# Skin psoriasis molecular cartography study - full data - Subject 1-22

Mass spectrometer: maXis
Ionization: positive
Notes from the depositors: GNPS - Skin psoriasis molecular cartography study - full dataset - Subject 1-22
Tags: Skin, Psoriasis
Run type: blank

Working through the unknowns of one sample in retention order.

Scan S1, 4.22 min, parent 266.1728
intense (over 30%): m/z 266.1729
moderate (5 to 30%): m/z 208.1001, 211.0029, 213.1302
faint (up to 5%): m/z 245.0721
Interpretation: Ion formula probably C15H24NO3+. A better scan would help confirm this.

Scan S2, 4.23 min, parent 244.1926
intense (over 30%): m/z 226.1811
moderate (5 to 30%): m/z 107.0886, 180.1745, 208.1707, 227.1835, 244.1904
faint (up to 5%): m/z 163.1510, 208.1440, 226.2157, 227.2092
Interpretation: C13H26NO3+; most likely C13H25NO3 as [M+H]+. No structure assigned. A better scan would help confirm this. Confidence 0.83.
Fragment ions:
- 244.1904 C13H26NO3+ precursor
- 226.1811 C13H24NO2+ (H2O lost)
- 208.1707 C13H22NO+ (2 H2O lost)
- 180.1745 C12H22N+ (CH2O2 + H2O lost)
Structure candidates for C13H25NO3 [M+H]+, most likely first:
- 12-formamidododecanoic acid, O=CNCCCCCCCCCCCC(=O)O (0.16)
- N-Undecanoylglycine, CCCCCCCCCCC(=O)NCC(=O)O (0.08)
- something else (0.76)

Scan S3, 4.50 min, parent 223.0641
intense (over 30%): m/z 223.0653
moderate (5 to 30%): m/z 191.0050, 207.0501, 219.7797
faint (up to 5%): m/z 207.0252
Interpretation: Ion formula probably C9H19S3+.

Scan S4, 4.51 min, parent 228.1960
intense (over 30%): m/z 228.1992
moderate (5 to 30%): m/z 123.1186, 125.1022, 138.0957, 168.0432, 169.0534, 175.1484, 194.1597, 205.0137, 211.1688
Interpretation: Precursor loses NH3 to 211.1688. No confident formula. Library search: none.

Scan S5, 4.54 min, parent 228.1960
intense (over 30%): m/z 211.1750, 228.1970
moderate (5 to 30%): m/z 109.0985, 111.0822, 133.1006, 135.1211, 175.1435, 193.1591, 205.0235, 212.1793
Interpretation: Ion formula probably C13H26NO2+.

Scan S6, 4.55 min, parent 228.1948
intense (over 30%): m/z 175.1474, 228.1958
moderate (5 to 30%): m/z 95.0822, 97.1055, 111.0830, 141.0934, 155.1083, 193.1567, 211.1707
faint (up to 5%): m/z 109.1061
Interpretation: The ion is C13H26NO2+. A better scan would help confirm this.

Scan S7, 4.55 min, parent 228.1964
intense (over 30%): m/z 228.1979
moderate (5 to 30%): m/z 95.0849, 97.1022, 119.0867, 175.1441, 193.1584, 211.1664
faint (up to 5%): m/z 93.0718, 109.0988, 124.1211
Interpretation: Precursor loses H2O + NH3 to 193.1584. Fragments with one fitting formula: 97.1022 C7H13+. No confident formula. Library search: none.

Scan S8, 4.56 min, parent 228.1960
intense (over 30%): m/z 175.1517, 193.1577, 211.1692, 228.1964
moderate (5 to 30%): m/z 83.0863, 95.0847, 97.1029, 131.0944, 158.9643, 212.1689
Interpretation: C13H26NO2+; most likely C13H25NO2 as [M+H]+. No structure assigned. Likely class: Fatty Acyls. A better scan would help confirm this. Confidence 0.90.
Fragment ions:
- 228.1964 C13H26NO2+ precursor
- 211.1692 C13H23O2+ (NH3 lost)
- 193.1577 C13H21O+ (H2O + NH3 lost)
- 95.0847 C7H11+ (C6H15NO2 lost)
- 83.0863 C6H11+ (C7H15NO2 lost)
Structure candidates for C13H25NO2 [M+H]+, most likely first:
- 13-aminotridec-8-enoic acid, NCCCCC=CCCCCCCC(=O)O (0.35)
- something else (0.65)

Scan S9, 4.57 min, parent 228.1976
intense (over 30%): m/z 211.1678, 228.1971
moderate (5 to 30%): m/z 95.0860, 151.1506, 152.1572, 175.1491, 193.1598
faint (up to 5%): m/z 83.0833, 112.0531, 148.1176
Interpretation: Precursor loses H2O + NH3 to 193.1598. Fragments with one fitting formula: 95.0860 C7H11+. No confident formula. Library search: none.

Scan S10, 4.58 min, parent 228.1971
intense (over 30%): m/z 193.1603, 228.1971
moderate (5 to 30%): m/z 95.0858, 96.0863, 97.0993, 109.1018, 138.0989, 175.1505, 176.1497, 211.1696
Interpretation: The ion is C13H26NO2+.

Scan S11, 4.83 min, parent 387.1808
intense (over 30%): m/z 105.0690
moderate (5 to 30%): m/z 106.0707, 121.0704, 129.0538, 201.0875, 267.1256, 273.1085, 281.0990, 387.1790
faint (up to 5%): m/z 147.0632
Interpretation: C22H27O6+; most likely C22H26O6 as [M+H]+. No structure assigned. A better scan would help confirm this. Confidence 0.77.
Fragment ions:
- 387.1790 C22H27O6+ precursor
- 129.0538 C6H9O3+
- 105.0690 C8H9+
Structure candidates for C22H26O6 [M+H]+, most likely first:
- Cc1ccc(C2OC3COC(c4ccc(C)cc4)OC3C(C(O)CO)O2)cc1 (0.42)
- Cc1ccccc1C1OC2COC(c3ccccc3C)OC2C(C(O)CO)O1 (0.06)
- Cc1ccc(C2OCC(C3OC(c4ccc(C)cc4)OC3C(O)CO)O2)cc1 (0.03)
- Cc1ccc(C2OCC(C(O)C(O)C3COC(c4ccc(C)cc4)O3)O2)cc1 (0.03)
- something else (0.46)

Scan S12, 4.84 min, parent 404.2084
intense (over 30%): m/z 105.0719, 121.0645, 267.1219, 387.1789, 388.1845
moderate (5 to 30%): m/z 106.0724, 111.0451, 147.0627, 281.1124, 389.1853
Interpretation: Ion formula probably C22H30NO6+. A better scan would help confirm this.

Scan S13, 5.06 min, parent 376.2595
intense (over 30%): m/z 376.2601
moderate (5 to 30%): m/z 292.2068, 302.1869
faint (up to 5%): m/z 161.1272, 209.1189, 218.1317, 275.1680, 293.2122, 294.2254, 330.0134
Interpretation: Ion formula probably C21H34N3O3+. A better scan would help confirm this.

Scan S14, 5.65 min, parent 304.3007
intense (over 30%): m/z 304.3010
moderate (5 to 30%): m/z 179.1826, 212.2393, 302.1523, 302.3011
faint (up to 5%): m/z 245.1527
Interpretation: The ion is C21H38N+. A better scan would help confirm this.

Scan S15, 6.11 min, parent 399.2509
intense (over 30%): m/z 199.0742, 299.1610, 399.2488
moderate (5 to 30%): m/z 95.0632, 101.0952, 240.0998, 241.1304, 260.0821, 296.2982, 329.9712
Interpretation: Tentatively Tri(butoxyethyl)phosphate, CCCCOCCOP(=O)(OCCOCCCC)OCCOCCCC or a related isomer (C18H39O7P, [M+H]+).
